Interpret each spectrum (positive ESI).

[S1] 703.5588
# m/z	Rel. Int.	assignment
115.086	5	C5H11N2O+
137.069	100	C5H10N2NaO+
226.951	8
391.294	20
392.300	5
495.264	11
551.329	8
563.506	11
663.454	8
703.558	91	C40H76N2NaO6+ precursor
Call: Ion C40H76N2NaO6+, likely [M+Na]+ of C40H76N2O6; structure open. Retention time: 1353 s.
Possible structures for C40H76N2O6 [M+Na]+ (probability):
- CCCCCCCCCCCCCC(CC(=O)NC(CCCN)C(=O)O)OC(=O)CC(O)CCCCCCCC1CC1CCCCCC (0.45)
- CCCCCCCCCCCCCC(CC(=O)NC(CCCN)C(=O)O)OC(=O)C(O)CCCCCCCCC1CC1CCCCCC (0.23)
- none of these (0.32)

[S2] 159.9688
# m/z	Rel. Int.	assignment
97.968	9	C3NOS+ loss of CH2O3
111.968	5
113.964	63	C3NO2S+ loss of CH2O2
117.959	5	C2NO3S+ loss of C2H2O
122.964	44
131.973	6
132.004	17
140.952	24
141.959	100	C4NO3S+ loss of H2O
145.036	9
147.031	32
158.004	11
159.970	19	C4H2NO4S+ precursor
Call: Ion formula probably C4H2NO4S+. The call may need more than this one scan. Retention time: 1401 s.

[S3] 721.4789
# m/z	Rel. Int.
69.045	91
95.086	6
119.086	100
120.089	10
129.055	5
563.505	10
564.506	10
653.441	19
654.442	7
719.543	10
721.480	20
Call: Small ions: 119.086 C9H11+, 95.086 C7H11+, 69.045 C3H5N2+. Retention time: 1158 s.

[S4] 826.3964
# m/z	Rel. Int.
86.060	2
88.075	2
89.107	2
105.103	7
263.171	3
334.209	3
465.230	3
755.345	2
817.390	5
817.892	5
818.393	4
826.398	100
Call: Small ions: 105.103 C4H13N2O+, 89.107 C4H13N2+, 88.075 C4H10NO+, 86.060 C4H8NO+. Retention time: 405 s.

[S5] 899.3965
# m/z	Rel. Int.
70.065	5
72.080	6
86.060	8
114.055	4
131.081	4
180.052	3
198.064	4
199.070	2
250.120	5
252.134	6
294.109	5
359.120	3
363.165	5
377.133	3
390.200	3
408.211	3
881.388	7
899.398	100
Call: Precursor loses H2O to 881.388. Small ions: 114.055 C5H8NO2+, 86.060 C4H8NO+, 72.080 C4H10N+, 70.065 C4H8N+. Retention time: 367 s.

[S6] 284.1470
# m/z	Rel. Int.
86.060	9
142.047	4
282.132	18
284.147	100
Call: Composition C12H23NNaO5+; not identified further. Another ion of the same compound would help confirm this. Retention time: 359 s.

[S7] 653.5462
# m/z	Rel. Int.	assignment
70.065	7	C4H8N+
91.054	3
115.087	34	C5H11N2O+
116.071	9	C5H10NO2+
116.090	2
119.086	100	C9H11+
120.089	8
133.097	3
323.270	2
324.255	4
653.545	20	C38H73N2O6+ precursor
Call: Ion formula probably C38H73N2O6+. Likely class: Carboxylic acids and derivatives. A better scan would help confirm this. Retention time: 1158 s.

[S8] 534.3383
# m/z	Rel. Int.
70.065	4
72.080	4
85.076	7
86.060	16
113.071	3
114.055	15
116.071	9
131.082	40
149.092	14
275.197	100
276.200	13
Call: Small ions: 116.071 C5H10NO2+, 114.055 C5H8NO2+, 86.060 C4H8NO+, 85.076 C4H9N2+. Retention time: 361 s.

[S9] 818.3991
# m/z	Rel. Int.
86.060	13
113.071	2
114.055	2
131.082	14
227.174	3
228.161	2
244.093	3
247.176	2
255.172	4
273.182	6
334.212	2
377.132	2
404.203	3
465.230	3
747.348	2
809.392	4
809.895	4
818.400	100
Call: Small ions: 114.055 C5H8NO2+, 113.071 C5H9N2O+, 86.060 C4H8NO+. Retention time: 392 s.

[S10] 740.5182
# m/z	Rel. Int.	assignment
81.070	5	C6H9+
83.086	7	C6H11+
85.101	5	C6H13+
95.085	11	C7H11+
109.101	6	C8H13+
120.966	55
178.024	12	C3H10NNaO4P+
239.237	5	C16H31O+
251.237	6	C17H31O+
563.505	26	C36H67O4+
564.510	11
585.485	13
740.520	100	C39H76NNaO8P+ precursor
Call: Composition C39H76NNaO8P+; not identified further. Likely class: Glycerophospholipids. Retention time: 1116 s.

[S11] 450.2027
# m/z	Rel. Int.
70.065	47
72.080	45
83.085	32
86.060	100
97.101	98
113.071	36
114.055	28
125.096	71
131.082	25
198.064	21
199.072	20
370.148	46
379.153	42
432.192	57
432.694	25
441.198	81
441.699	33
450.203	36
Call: Precursor loses H2O to 432.192. Small ions: 114.055 C5H8NO2+, 113.071 C5H9N2O+, 97.101 C7H13+, 86.060 C4H8NO+, 83.085 C6H11+, 72.080 C4H10N+, 70.065 C4H8N+. Retention time: 375 s.

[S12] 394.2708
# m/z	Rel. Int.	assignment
209.128	7	C11H17N2O2+
217.113	5
218.130	4
275.175	13	C16H23N2O2+
276.179	3
292.202	13	C16H26N3O2+
293.187	11	C16H25N2O3+
302.186	30
303.189	5
376.259	100	C21H34N3O3+ loss of H2O
377.263	26
394.269	4	C21H36N3O4+ precursor
Call: Ion C21H36N3O4+, likely [M+H]+ of C21H35N3O4; structure open. Retention time: 568 s.
Possible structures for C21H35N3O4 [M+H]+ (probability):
- CC(C)(C)C(=O)NCC1OC(Cc2cc(CN3CCCCC3)on2)CCC1O (in silico) (0.10)
- none of these (0.90)

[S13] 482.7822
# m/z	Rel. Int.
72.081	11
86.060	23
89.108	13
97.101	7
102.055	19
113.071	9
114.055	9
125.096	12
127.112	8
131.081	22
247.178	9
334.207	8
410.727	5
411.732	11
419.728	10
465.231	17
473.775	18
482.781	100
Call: Small ions: 114.055 C5H8NO2+, 113.071 C5H9N2O+, 102.055 C4H8NO2+, 97.101 C7H13+, 89.108 C4H13N2+, 86.060 C4H8NO+, 72.081 C4H10N+. Retention time: 485 s.

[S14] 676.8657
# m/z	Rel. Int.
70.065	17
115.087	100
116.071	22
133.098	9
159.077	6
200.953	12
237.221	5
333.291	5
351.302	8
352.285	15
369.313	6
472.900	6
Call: Small ions: 116.071 C5H10NO2+, 115.087 C5H11N2O+, 70.065 C4H8N+. Retention time: 1304 s.

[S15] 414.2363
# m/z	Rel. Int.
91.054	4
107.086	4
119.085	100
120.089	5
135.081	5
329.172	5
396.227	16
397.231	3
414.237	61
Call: Precursor loses H2O to 396.227. Small ions: 119.085 C9H11+. Tentative formulas, best first: C23H32N3O4+ (94% of fragment height). Retention time: 644 s.

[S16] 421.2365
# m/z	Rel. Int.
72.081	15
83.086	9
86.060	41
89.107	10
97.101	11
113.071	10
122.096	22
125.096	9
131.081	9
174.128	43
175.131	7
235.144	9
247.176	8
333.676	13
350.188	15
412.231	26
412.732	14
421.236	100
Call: Small ions: 174.128 C12H16N+, 122.096 C8H12N+, 113.071 C5H9N2O+, 97.101 C7H13+, 89.107 C4H13N2+, 86.060 C4H8NO+, 83.086 C6H11+, 72.081 C4H10N+. Retention time: 428 s.

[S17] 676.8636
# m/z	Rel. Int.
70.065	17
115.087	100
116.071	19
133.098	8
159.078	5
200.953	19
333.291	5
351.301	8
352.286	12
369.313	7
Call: Small ions: 116.071 C5H10NO2+, 115.087 C5H11N2O+, 70.065 C4H8N+. Retention time: 1328 s.

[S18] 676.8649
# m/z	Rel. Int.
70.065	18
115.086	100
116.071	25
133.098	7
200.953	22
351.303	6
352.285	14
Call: Small ions: 116.071 C5H10NO2+, 115.086 C5H11N2O+, 70.065 C4H8N+. Retention time: 1260 s.

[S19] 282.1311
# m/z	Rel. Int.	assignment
142.047	23	C4H9NNaO3+
163.072	3	C8H12NaO2+
264.122	4	C12H19NNaO4+ loss of H2O
282.132	100	C12H21NNaO5+ precursor
Call: Ion C12H21NNaO5+, likely [M+Na]+ of C12H21NO5; structure open. Retention time: 371 s.

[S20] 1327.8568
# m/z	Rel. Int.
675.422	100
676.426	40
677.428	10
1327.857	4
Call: Ion formula probably C80H120NaO14+. Another ion of the same compound would help confirm this. Some main peaks are unassigned, so the spectrum may be mixed. Retention time: 1160 s.

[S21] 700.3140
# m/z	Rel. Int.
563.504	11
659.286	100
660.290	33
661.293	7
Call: Tentative formulas, best first: C33H50NO15+ (84% of fragment height). Retention time: 939 s.

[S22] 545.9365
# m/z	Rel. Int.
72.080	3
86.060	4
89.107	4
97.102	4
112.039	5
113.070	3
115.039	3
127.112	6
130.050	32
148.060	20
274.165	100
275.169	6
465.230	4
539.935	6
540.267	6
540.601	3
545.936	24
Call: Small ions: 130.050 C5H8NO3+, 112.039 C5H6NO2+. Retention time: 408 s.

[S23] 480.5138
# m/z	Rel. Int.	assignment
88.075	5	C4H10NO+
228.232	15	C14H30NO+
256.263	15	C16H34NO+
284.295	6	C18H38NO+
478.462	5
480.513	100	C32H66NO+ precursor
Call: Ion C32H66NO+, likely [M+H]+ of C32H65NO; structure open. Likely class: Fatty Acyls. Retention time: 1287 s.
Possible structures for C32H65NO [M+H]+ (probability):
- N-hexadecylhexadecanamide, CCCCCCCCCCCCCCCCNC(=O)CCCCCCCCCCCCCCC (0.43)
- N-octadecyltetradecanamide, CCCCCCCCCCCCCCCCCCNC(=O)CCCCCCCCCCCCC (0.31)
- none of these (0.26)

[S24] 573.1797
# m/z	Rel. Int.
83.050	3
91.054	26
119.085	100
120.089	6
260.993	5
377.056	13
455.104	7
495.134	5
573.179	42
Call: Small ions: 119.085 C9H11+, 91.054 C7H7+. Retention time: 611 s.

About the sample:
Species: Burkholderia cenocepacia
Instrument: impact II
Medium: M9 minimal medium
Method: positive mode, impact II
Strain: K56-2
Genotype: hmgA mutant (pyomelanin-producing)
Project: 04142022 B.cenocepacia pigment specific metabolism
